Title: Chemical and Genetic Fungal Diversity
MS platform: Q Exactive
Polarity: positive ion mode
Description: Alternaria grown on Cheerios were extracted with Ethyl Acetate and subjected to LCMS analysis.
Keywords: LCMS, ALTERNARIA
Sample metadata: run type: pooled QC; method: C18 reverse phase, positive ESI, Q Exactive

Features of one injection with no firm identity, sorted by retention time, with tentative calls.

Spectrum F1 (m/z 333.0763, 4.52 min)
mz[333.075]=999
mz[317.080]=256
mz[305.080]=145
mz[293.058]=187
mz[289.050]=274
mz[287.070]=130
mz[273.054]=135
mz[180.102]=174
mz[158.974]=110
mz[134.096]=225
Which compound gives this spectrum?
Losses from the precursor: CO to 305.080, CH2O2 to 287.070, C2H4O2 to 273.054. Small ions: 134.096 C9H12N+. Tentative formulas, best first: C12H17N2O7S+, score 0.16. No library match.

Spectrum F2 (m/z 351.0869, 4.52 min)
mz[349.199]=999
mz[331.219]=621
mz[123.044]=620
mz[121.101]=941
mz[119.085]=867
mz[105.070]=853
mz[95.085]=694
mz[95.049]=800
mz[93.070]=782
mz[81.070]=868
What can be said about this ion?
Ion formula probably C20H15O6+. This scan alone may not settle the call.

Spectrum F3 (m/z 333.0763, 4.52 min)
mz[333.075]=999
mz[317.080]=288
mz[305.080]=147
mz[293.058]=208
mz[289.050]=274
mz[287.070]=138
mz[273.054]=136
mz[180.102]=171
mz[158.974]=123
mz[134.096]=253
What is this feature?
Losses from the precursor: CH2O2 to 287.070, C2H4O2 to 273.054. Small ions: 134.096 C9H12N+. Formula: undetermined. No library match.

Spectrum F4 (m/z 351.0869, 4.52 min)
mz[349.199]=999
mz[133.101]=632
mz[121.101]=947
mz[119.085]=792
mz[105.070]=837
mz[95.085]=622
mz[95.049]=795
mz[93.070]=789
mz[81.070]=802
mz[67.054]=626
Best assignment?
Ion formula C20H15O6+; adduct and structure open. This scan alone may not settle the call.

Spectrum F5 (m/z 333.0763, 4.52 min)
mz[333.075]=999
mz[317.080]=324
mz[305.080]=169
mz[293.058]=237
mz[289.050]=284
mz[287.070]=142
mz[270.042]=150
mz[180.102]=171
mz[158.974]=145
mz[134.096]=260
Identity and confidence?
Losses from the precursor: CH2O2 to 287.070. Small ions: 134.096 C9H12N+. Tentative formulas, best first: C12H17N2O7S+, score 0.15. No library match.

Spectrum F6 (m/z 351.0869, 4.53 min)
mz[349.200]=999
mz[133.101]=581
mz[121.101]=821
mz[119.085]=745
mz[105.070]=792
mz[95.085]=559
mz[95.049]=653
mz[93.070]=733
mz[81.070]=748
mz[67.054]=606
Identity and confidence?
Ion formula C20H15O6+; adduct and structure open. This scan alone may not settle the call.

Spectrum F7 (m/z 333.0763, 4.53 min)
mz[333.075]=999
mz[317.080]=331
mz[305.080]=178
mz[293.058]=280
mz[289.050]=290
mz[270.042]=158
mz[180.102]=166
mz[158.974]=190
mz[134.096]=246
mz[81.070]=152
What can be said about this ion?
Losses from the precursor: CO to 305.080. Small ions: 134.096 C9H12N+, 81.070 C6H9+. Formula: undetermined. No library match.

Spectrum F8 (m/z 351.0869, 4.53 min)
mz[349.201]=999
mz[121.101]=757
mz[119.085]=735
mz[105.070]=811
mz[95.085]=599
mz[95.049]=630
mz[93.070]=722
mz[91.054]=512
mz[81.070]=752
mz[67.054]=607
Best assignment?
Ion formula C20H15O6+; adduct and structure open. This scan alone may not settle the call.
